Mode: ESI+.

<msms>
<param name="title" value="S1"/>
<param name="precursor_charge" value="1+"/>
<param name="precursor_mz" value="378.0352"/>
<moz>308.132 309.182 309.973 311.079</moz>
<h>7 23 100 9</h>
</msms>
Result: Reads as inorganic or metal-containing ion. A better scan would help confirm this. Retention 44.2 min. CE 35.

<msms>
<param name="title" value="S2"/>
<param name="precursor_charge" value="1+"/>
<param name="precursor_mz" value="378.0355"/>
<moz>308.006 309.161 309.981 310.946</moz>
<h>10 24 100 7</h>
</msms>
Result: Reads as inorganic or metal-containing ion. Retention 44.0 min. CE 35.

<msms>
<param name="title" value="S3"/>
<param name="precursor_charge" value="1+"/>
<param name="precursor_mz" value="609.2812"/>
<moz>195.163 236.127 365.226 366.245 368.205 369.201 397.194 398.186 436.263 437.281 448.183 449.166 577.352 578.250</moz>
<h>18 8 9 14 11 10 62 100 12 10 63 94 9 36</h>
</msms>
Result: [M+H]+ of C33H40N2O9; best candidate, uncertain: Reserpine, COC(=O)C1C2CC3c4[nH]c5cc(OC)ccc5c4CCN3CC2CC(OC(=O)c2cc(OC)c(OC)c(OC)c2)C1OC. A better scan would help confirm this. Retention 43.9 min. CE 35.
Ranked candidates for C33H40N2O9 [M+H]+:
- Reserpine, COC(=O)C1C2CC3c4[nH]c5cc(OC)ccc5c4CCN3CC2CC(OC(=O)c2cc(OC)c(OC)c(OC)c2)C1OC, p=0.52
- Methoserpidine, COC(=O)C1C2CC3c4[nH]c5ccc(OC)cc5c4CCN3CC2CC(OC(=O)c2cc(OC)c(OC)c(OC)c2)C1OC, p=0.20
- other, p=0.28
Fragment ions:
- 436.263: C31H34NO+
- 369.201: C18H29N2O6+
- 368.205: C19H30NO6+
- 236.127: C13H18NO3+

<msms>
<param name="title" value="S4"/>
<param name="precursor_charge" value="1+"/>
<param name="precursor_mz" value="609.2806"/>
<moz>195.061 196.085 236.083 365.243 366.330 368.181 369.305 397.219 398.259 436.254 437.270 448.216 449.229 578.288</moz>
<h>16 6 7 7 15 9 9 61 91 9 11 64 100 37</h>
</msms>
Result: [M+H]+ of C33H40N2O9; best candidate, uncertain: Reserpine, COC(=O)C1C2CC3c4[nH]c5cc(OC)ccc5c4CCN3CC2CC(OC(=O)c2cc(OC)c(OC)c(OC)c2)C1OC. Retention 43.9 min. CE 35.
Ranked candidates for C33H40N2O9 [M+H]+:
- Reserpine, COC(=O)C1C2CC3c4[nH]c5cc(OC)ccc5c4CCN3CC2CC(OC(=O)c2cc(OC)c(OC)c(OC)c2)C1OC, p=0.56
- other, p=0.44
Fragment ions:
- 437.270: C28H37O4+
- 365.243: C20H33N2O4+
- 195.061: C5H11N2O6+

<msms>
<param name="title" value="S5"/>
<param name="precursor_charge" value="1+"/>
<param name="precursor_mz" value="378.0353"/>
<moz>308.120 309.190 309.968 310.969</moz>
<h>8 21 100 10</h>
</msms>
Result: Reads as inorganic or metal-containing ion. A better scan would help confirm this. Retention 44.1 min. CE 35.

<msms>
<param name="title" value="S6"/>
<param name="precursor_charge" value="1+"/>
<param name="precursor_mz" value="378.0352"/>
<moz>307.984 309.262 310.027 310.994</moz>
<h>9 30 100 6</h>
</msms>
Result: Reads as inorganic or metal-containing ion. A better scan would help confirm this. Retention 44.1 min. CE 35.

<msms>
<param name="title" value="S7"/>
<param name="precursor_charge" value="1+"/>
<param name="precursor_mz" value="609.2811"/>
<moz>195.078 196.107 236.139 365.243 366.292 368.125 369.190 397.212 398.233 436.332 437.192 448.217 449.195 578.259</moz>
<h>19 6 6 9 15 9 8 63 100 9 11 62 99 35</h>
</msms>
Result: [M+H]+ of C33H40N2O9; best candidate, uncertain: Reserpine, COC(=O)C1C2CC3c4[nH]c5cc(OC)ccc5c4CCN3CC2CC(OC(=O)c2cc(OC)c(OC)c(OC)c2)C1OC. A better scan would help confirm this. Retention 44.0 min. CE 35.
Ranked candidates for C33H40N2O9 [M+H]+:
- Reserpine, COC(=O)C1C2CC3c4[nH]c5cc(OC)ccc5c4CCN3CC2CC(OC(=O)c2cc(OC)c(OC)c(OC)c2)C1OC, p=0.53
- Methoserpidine, COC(=O)C1C2CC3c4[nH]c5ccc(OC)cc5c4CCN3CC2CC(OC(=O)c2cc(OC)c(OC)c(OC)c2)C1OC, p=0.18
- other, p=0.29
Fragment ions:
- 398.233: C24H32NO4+
- 397.212: C23H29N2O4+
- 365.243: C20H33N2O4+
- 195.078: C9H11N2O3+

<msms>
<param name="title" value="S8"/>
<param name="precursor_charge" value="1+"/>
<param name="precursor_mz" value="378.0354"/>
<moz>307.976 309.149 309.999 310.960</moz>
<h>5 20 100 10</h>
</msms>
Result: Reads as inorganic or metal-containing ion. A better scan would help confirm this. Retention 44.2 min. CE 35.

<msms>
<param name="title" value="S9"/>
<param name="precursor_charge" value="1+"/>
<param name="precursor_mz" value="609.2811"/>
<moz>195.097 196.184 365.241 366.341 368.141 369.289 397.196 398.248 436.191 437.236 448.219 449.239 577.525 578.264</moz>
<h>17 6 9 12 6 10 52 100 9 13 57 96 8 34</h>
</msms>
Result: [M+H]+ of C33H40N2O9; best candidate, uncertain: Reserpine, COC(=O)C1C2CC3c4[nH]c5cc(OC)ccc5c4CCN3CC2CC(OC(=O)c2cc(OC)c(OC)c(OC)c2)C1OC. A better scan would help confirm this. Retention 43.9 min. CE 35.
Ranked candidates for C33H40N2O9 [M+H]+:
- Reserpine, COC(=O)C1C2CC3c4[nH]c5cc(OC)ccc5c4CCN3CC2CC(OC(=O)c2cc(OC)c(OC)c(OC)c2)C1OC, p=0.52
- Methoserpidine, COC(=O)C1C2CC3c4[nH]c5ccc(OC)cc5c4CCN3CC2CC(OC(=O)c2cc(OC)c(OC)c(OC)c2)C1OC, p=0.19
- other, p=0.29
Fragment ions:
- 398.248: C28H32NO+
- 195.097: C6H15N2O5+

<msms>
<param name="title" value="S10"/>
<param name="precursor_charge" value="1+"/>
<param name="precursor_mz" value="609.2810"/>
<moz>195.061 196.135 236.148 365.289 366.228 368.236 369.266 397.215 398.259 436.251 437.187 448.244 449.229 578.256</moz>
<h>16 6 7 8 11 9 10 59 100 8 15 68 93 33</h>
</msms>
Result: Tentatively Reserpine, COC(=O)C1C2CC3c4[nH]c5cc(OC)ccc5c4CCN3CC2CC(OC(=O)c2cc(OC)c(OC)c(OC)c2)C1OC or a related isomer (C33H40N2O9, [M+H]+). Retention 44.2 min. CE 35.
Ranked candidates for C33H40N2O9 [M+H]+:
- Reserpine, COC(=O)C1C2CC3c4[nH]c5cc(OC)ccc5c4CCN3CC2CC(OC(=O)c2cc(OC)c(OC)c(OC)c2)C1OC, p=0.32
- Methoserpidine, COC(=O)C1C2CC3c4[nH]c5ccc(OC)cc5c4CCN3CC2CC(OC(=O)c2cc(OC)c(OC)c(OC)c2)C1OC, p=0.05
- other, p=0.63
Fragment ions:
- 368.236: C27H30N+
- 366.228: C20H32NO5+
- 236.148: C10H22NO5+
- 195.061: C5H11N2O6+

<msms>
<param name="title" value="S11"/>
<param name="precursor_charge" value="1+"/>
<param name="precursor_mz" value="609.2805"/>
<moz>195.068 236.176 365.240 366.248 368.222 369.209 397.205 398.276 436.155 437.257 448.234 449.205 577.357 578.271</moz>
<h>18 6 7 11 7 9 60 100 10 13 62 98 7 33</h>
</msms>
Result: Tentative composition C33H41N2O9+. Retention 44.2 min. CE 35.
Fragment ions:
- 449.205: C26H29N2O5+
- 448.234: C24H34NO7+
- 368.222: C23H30NO3+

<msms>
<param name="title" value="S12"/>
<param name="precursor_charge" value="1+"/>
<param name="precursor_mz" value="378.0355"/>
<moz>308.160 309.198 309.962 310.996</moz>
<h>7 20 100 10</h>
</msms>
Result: Reads as inorganic or metal-containing ion. A better scan would help confirm this. Retention 44.0 min. CE 35.

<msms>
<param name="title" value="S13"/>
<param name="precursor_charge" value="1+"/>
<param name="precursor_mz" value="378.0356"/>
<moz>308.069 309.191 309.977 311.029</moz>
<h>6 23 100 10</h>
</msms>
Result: Reads as inorganic or metal-containing ion. A better scan would help confirm this. Retention 43.9 min. CE 35.

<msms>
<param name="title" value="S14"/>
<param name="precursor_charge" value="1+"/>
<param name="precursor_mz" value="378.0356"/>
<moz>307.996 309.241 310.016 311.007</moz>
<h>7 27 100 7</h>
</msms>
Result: Reads as inorganic or metal-containing ion. A better scan would help confirm this. Retention 44.0 min. CE 35.

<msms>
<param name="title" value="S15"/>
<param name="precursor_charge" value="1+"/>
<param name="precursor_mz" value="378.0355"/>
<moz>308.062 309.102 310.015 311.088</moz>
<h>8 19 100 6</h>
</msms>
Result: Reads as inorganic or metal-containing ion. A better scan would help confirm this. Retention 43.9 min. CE 35.

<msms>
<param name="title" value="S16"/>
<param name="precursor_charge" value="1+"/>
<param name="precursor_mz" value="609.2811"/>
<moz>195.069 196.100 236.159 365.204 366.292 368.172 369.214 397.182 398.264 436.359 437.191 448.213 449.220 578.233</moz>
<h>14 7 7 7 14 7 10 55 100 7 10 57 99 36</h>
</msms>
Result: Tentative composition C33H41N2O9+. A better scan would help confirm this. Retention 44.3 min. CE 35.
Fragment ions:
- 578.233: C32H36NO9+
- 448.213: C27H30NO5+
- 437.191: C21H29N2O8+
- 368.172: C18H26NO7+

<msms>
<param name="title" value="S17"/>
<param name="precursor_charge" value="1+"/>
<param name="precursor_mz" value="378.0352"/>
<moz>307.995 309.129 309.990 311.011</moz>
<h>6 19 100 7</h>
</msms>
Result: Reads as inorganic or metal-containing ion. A better scan would help confirm this. Retention 43.9 min. CE 35.

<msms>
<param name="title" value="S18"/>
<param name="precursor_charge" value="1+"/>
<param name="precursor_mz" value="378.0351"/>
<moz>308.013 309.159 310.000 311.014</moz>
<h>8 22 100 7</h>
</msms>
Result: Reads as inorganic or metal-containing ion. A better scan would help confirm this. Retention 44.2 min. CE 35.

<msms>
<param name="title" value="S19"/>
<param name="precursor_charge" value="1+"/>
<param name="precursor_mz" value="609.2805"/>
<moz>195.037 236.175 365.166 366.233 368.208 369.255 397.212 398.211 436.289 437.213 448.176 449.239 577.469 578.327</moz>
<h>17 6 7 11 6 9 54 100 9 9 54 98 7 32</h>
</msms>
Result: [M+H]+ of C33H40N2O9; best candidate, uncertain: Reserpine, COC(=O)C1C2CC3c4[nH]c5cc(OC)ccc5c4CCN3CC2CC(OC(=O)c2cc(OC)c(OC)c(OC)c2)C1OC. A better scan would help confirm this. Retention 44.2 min. CE 35.
Ranked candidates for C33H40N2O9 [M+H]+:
- Reserpine, COC(=O)C1C2CC3c4[nH]c5cc(OC)ccc5c4CCN3CC2CC(OC(=O)c2cc(OC)c(OC)c(OC)c2)C1OC, p=0.52
- Methoserpidine, COC(=O)C1C2CC3c4[nH]c5ccc(OC)cc5c4CCN3CC2CC(OC(=O)c2cc(OC)c(OC)c(OC)c2)C1OC, p=0.10
- other, p=0.38
Fragment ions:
- 448.176: C26H26NO6+
- 398.211: C27H28NO2+
- 397.212: C23H29N2O4+
- 368.208: C19H30NO6+

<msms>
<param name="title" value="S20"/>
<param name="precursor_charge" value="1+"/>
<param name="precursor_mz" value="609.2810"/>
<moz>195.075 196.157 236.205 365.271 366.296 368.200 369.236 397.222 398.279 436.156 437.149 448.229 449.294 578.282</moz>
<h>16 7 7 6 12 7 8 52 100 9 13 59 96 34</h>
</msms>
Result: Tentative composition C33H41N2O9+. A better scan would help confirm this. Retention 44.1 min. CE 35.
Fragment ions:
- 436.156: C21H26NO9+
- 368.200: C26H26NO+
- 195.075: C9H11N2O3+

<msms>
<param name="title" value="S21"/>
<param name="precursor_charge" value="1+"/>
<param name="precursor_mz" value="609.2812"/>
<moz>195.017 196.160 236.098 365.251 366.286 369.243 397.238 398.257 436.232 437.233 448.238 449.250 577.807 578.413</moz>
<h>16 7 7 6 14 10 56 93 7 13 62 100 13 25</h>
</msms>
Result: Tentative composition C33H41N2O9+. A better scan would help confirm this. Retention 44.1 min. CE 35.
Fragment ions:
- 437.233: C27H33O5+
- 436.232: C23H34NO7+
- 397.238: C25H33O4+
- 369.243: C24H33O3+

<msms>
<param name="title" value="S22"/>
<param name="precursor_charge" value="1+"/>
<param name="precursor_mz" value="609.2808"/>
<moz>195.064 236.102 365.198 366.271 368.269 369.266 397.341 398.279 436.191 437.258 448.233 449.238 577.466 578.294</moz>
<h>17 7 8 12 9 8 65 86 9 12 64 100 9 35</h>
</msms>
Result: Tentative composition C33H41N2O9+. A better scan would help confirm this. Retention 44.1 min. CE 35.

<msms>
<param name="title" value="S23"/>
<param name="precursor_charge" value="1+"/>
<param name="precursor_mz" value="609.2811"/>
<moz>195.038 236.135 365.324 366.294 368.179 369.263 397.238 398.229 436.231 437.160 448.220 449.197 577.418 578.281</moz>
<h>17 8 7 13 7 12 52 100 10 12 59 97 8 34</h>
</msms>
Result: [M+H]+ of C33H40N2O9; best candidate, uncertain: Reserpine, COC(=O)C1C2CC3c4[nH]c5cc(OC)ccc5c4CCN3CC2CC(OC(=O)c2cc(OC)c(OC)c(OC)c2)C1OC. A better scan would help confirm this. Retention 44.0 min. CE 35.
Ranked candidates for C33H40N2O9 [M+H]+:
- Reserpine, COC(=O)C1C2CC3c4[nH]c5cc(OC)ccc5c4CCN3CC2CC(OC(=O)c2cc(OC)c(OC)c(OC)c2)C1OC, p=0.53
- Methoserpidine, COC(=O)C1C2CC3c4[nH]c5ccc(OC)cc5c4CCN3CC2CC(OC(=O)c2cc(OC)c(OC)c(OC)c2)C1OC, p=0.18
- other, p=0.29
Fragment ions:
- 449.197: C27H29O6+
- 437.160: C25H25O7+
- 397.238: C25H33O4+

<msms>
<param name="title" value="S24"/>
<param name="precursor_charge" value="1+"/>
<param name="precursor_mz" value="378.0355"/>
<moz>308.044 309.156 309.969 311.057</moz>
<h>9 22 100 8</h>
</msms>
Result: Reads as inorganic or metal-containing ion. A better scan would help confirm this. Retention 44.3 min. CE 35.

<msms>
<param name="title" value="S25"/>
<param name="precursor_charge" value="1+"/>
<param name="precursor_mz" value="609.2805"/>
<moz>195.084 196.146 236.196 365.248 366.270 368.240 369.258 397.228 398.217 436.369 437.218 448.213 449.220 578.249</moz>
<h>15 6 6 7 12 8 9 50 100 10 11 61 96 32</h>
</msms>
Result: [M+H]+ of C33H40N2O9; best candidate, uncertain: Reserpine, COC(=O)C1C2CC3c4[nH]c5cc(OC)ccc5c4CCN3CC2CC(OC(=O)c2cc(OC)c(OC)c(OC)c2)C1OC. A better scan would help confirm this. Retention 44.1 min. CE 35.
Ranked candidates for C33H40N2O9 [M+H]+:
- Reserpine, COC(=O)C1C2CC3c4[nH]c5cc(OC)ccc5c4CCN3CC2CC(OC(=O)c2cc(OC)c(OC)c(OC)c2)C1OC, p=0.52
- Methoserpidine, COC(=O)C1C2CC3c4[nH]c5ccc(OC)cc5c4CCN3CC2CC(OC(=O)c2cc(OC)c(OC)c(OC)c2)C1OC, p=0.17
- other, p=0.31
Fragment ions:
- 448.213: C27H30NO5+
- 437.218: C23H33O8+
- 398.217: C20H32NO7+
- 397.228: C27H29N2O+
- 365.248: C25H33O2+

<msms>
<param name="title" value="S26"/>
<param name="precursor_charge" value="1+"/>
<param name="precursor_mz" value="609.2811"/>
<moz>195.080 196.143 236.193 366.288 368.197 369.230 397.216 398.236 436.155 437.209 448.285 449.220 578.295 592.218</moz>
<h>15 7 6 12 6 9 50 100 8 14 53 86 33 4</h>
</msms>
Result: [M+H]+ of C33H40N2O9; best candidate, uncertain: Reserpine, COC(=O)C1C2CC3c4[nH]c5cc(OC)ccc5c4CCN3CC2CC(OC(=O)c2cc(OC)c(OC)c(OC)c2)C1OC. A better scan would help confirm this. Retention 44.0 min. CE 35.
Ranked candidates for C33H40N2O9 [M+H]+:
- Reserpine, COC(=O)C1C2CC3c4[nH]c5cc(OC)ccc5c4CCN3CC2CC(OC(=O)c2cc(OC)c(OC)c(OC)c2)C1OC, p=0.52
- Methoserpidine, COC(=O)C1C2CC3c4[nH]c5ccc(OC)cc5c4CCN3CC2CC(OC(=O)c2cc(OC)c(OC)c(OC)c2)C1OC, p=0.19
- other, p=0.29
Fragment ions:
- 448.285: C29H38NO3+
- 195.080: C14H11O+

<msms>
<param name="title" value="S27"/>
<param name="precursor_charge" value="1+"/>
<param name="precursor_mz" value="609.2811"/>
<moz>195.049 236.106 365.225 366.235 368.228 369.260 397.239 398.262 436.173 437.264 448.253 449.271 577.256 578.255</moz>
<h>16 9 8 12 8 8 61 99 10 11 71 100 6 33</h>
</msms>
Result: Tentative composition C33H41N2O9+. A better scan would help confirm this. Retention 44.3 min. CE 35.

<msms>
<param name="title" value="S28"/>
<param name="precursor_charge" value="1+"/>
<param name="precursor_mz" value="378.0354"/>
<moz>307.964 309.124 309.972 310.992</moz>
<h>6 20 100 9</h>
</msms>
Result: Reads as inorganic or metal-containing ion. Retention 44.1 min. CE 35.

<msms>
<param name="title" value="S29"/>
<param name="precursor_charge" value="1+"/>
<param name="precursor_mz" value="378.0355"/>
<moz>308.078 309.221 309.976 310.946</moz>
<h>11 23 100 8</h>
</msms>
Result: Reads as inorganic or metal-containing ion. A better scan would help confirm this. Retention 44.3 min. CE 35.

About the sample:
Listed for the study as a whole: Jatropha curcas, blank sample
Instrument: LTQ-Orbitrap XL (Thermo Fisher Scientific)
Sample metadata: isolate: KDRI2022_SE15_JC0004; tissue: fruit; dev stage: stage 4
Dataset: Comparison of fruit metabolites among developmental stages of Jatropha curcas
